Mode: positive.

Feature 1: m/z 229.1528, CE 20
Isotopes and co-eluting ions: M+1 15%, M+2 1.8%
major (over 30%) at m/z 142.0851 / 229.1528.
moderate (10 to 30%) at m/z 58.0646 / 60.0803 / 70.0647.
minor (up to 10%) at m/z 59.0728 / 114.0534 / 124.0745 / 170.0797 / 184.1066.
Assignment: [M]+ of C11H21N2O3; best candidate, uncertain: Tmap, CC(C(=O)N1CCCC1C(=O)[O-])[N+](C)(C)C. Likely class: Carboxylic acids and derivatives. (p = 0.70). It comes off at 167 s.
Chance of each structure for C11H20N2O3 [M]+: Tmap, CC(C(=O)N1CCCC1C(=O)[O-])[N+](C)(C)C 70%; none of these 30%
Peaks: 58.0646 = C3H8N+; 60.0803 = C3H10N+; 70.0647 = C4H8N+; 114.0534 = C5H8NO2+; 124.0745 = C7H10NO+; 142.0851 = C7H12NO2+ (loss of C4H9NO); 170.0797 = C8H12NO3+ (loss of C3H9N); 229.1528 = precursor

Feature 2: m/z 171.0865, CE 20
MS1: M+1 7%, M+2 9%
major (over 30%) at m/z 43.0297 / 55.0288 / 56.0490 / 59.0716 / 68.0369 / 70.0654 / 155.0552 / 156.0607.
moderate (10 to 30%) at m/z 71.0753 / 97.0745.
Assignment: Tentative composition C6H11N4O2+. This scan alone may not settle the call. (p = 0.89). It comes off at 167 s.
Peaks: 55.0288 = C2H3N2+; 56.0490 = C3H6N+; 70.0654 = C4H8N+; 97.0745 = C5H9N2+ (loss of CH2N2O2); 155.0552 = C5H7N4O2+ (loss of CH4)

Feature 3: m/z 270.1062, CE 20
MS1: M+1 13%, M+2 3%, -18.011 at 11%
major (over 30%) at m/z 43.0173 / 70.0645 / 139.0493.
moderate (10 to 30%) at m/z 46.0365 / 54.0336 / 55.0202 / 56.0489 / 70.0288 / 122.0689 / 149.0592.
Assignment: Low-mass fragments fit 139.0493 C6H7N2O2+, 70.0645 C4H8N+, 56.0489 C3H6N+, 54.0336 C3H4N+, 43.0173 C2H3O+. Ranked ion formulas (unconfirmed): C11H16N3O5+, score 0.18. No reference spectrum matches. It comes off at 167 s.

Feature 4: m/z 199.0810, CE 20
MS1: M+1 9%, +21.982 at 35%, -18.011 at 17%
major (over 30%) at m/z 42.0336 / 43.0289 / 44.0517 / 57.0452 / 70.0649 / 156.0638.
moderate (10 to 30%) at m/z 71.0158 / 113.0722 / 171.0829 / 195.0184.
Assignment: Tentative composition C7H11N4O3+. (p = 0.70). It comes off at 167 s.
Peaks: 42.0336 = C2H4N+; 57.0452 = C2H5N2+; 70.0649 = C4H8N+

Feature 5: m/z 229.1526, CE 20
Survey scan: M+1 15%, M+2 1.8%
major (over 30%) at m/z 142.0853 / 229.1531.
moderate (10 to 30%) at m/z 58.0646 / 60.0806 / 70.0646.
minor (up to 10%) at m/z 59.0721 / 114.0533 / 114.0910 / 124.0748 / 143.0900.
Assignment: [M]+ of C11H21N2O3; best candidate, uncertain: Tmap, CC(C(=O)N1CCCC1C(=O)[O-])[N+](C)(C)C. Likely class: Carboxylic acids and derivatives. (p = 0.70). It comes off at 167 s.
Chance of each structure for C11H20N2O3 [M]+: Tmap, CC(C(=O)N1CCCC1C(=O)[O-])[N+](C)(C)C 70%; none of these 30%
Peaks: 58.0646 = C3H8N+; 60.0806 = C3H10N+; 70.0646 = C4H8N+; 114.0533 = C5H8NO2+; 114.0910 = C6H12NO+; 124.0748 = C7H10NO+; 142.0853 = C7H12NO2+ (loss of C4H9NO); 229.1531 = precursor

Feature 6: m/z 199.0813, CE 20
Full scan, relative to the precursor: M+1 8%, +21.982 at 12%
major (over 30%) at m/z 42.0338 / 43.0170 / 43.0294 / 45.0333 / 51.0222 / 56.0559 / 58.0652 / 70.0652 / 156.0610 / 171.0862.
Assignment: Tentative composition C7H11N4O3+. This scan alone may not settle the call. (p = 0.74). It comes off at 167 s.
Peaks: 42.0338 = C2H4N+; 43.0170 = C2H3O+; 45.0333 = C2H5O+; 51.0222 = C4H3+; 58.0652 = C3H8N+; 70.0652 = C4H8N+; 171.0862 = C6H11N4O2+ (loss of CO)

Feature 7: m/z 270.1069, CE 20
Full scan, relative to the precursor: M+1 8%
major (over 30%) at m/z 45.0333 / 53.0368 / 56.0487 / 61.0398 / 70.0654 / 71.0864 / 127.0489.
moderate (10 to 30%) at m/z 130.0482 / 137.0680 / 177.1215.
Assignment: Low-mass fragments fit 127.0489 C5H7N2O2+, 56.0487 C3H6N+, 45.0333 C2H5O+. No formula scored well. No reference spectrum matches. It comes off at 167 s.

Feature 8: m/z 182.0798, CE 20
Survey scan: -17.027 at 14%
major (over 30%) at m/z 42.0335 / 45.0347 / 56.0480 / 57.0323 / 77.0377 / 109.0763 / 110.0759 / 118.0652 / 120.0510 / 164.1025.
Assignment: Ion formula C9H12NO3+; adduct and structure open. This scan alone may not settle the call. It comes off at 167 s.

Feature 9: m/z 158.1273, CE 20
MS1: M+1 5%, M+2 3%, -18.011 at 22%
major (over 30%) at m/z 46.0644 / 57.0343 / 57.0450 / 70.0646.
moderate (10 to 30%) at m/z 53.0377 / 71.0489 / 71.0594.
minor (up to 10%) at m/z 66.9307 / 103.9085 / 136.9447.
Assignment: C7H16N3O+; most likely C7H15N3O as [M+H]+. No structure assigned. (p = 0.88). It comes off at 167 s.
Peaks: 46.0644 = C2H8N+; 53.0377 = C4H5+; 57.0450 = C2H5N2+; 70.0646 = C4H8N+ (loss of C3H8N2O); 71.0489 = C4H7O+ (loss of C3H9N3); 71.0594 = C3H7N2+ (loss of C4H9NO)

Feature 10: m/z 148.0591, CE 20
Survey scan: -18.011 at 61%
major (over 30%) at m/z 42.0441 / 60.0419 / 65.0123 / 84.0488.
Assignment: Tentative composition C5H10NO4+. Some main peaks are unassigned, so the spectrum may be mixed. It comes off at 168 s.

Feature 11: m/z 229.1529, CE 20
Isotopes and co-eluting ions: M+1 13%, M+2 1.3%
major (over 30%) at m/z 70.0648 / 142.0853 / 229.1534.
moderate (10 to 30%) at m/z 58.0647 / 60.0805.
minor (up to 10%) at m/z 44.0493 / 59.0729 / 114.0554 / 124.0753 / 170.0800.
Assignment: [M]+ of C11H21N2O3; best candidate, uncertain: Tmap, CC(C(=O)N1CCCC1C(=O)[O-])[N+](C)(C)C. Likely class: Carboxylic acids and derivatives. (p = 0.69). It comes off at 168 s.
Chance of each structure for C11H20N2O3 [M]+: Tmap, CC(C(=O)N1CCCC1C(=O)[O-])[N+](C)(C)C 69%; none of these 31%
Peaks: 44.0493 = C2H6N+; 58.0647 = C3H8N+; 60.0805 = C3H10N+; 70.0648 = C4H8N+; 124.0753 = C7H10NO+; 142.0853 = C7H12NO2+ (loss of C4H9NO); 170.0800 = C8H12NO3+ (loss of C3H9N); 229.1534 = precursor

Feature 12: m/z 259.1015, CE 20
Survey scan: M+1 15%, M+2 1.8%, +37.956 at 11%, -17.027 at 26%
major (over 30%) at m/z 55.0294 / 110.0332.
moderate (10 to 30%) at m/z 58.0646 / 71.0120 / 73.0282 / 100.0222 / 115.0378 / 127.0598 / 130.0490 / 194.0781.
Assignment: Tentatively Acadesine, NC(=O)c1ncn(C2OC(CO)C(O)C2O)c1N or a related isomer (C9H14N4O5, [M+H]+). (p = 0.52). It comes off at 168 s.
Chance of each structure for C9H14N4O5 [M+H]+: Acadesine, NC(=O)c1ncn(C2OC(CO)C(O)C2O)c1N 32%; NC(=O)c1nn(C2OC(CO)C(O)C2O)cc1N 5%; NC(=O)c1ncn(C2OCC(O)C(O)C2O)c1N 4%; none of these 59%
Peaks: 55.0294 = C2H3N2+; 58.0646 = C3H8N+; 71.0120 = C3H3O2+; 73.0282 = C3H5O2+; 110.0332 = C4H4N3O+; 115.0378 = C5H7O3+; 127.0598 = C4H7N4O+; 130.0490 = C5H8NO3+; 194.0781 = C8H10N4O2+•

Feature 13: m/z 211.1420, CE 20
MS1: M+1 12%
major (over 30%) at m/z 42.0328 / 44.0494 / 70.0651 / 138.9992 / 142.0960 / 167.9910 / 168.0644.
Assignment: Tentative composition C11H19N2O2+. Some main peaks are unassigned, so the spectrum may be mixed. It comes off at 168 s.

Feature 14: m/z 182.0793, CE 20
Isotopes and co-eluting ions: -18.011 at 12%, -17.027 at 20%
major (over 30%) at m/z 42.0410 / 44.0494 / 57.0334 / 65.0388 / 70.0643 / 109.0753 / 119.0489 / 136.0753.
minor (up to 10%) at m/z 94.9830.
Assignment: [M+H]+ of C9H11NO3; best candidate, uncertain: Tyrosine, NC(Cc1ccc(O)cc1)C(=O)O. Likely class: Carboxylic acids and derivatives. (p = 0.66). It comes off at 168 s.
Chance of each structure for C9H11NO3 [M+H]+: Tyrosine, NC(Cc1ccc(O)cc1)C(=O)O 66%; 3-Hydroxyphenylalanine, NC(Cc1cccc(O)c1)C(=O)O 4%; o-Tyrosine, NC(Cc1ccccc1O)C(=O)O 4%; none of these 26%
Peaks: 44.0494 = C2H6N+; 57.0334 = C3H5O+; 65.0388 = C5H5+; 70.0643 = C4H8N+; 119.0489 = C8H7O+ (loss of CH5NO2); 136.0753 = C8H10NO+ (loss of CH2O2)

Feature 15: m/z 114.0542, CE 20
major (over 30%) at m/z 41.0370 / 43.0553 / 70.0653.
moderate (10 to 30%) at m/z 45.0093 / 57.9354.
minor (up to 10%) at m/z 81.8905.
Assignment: Tentative composition C5H8NO2+. It comes off at 168 s.

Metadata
Organism: Homo sapiens
MS platform: Bruker TIMS tof MS
This injection: material: urine; extract: FASP residue (concentrate); chromatography: Reversed phase; Bruker Intensity Solo 1.8 C18-2 (2.1 × 100 mm 1.8 μm 90 Å)
Data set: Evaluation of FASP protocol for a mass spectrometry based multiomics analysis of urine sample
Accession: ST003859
